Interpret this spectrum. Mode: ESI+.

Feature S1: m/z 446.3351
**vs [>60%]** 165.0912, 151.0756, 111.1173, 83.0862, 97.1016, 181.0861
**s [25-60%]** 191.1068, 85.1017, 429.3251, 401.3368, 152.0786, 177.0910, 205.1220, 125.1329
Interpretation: Ion formula probably C28H45O4+. The selected precursor is its M+1 isotope peak. Elutes at 8.7 min.

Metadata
Organism: Mus musculus
Instrument: Q Exactive
Study design: Mice were fed a normal, iron-enriched (0.6% Fe) or iron-depleted diet for about three months. Fecal metabolites were tracked over time to see how dietary iron changes the gut metabolome.
Preparation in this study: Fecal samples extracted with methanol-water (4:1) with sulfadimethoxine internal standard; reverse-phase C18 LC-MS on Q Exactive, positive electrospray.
Extract: methanol-water (4:1)
Health: healthy
Material: feces
Method: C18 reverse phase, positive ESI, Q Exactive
Data set: Mouse dietary study - iron supplementation and depletion
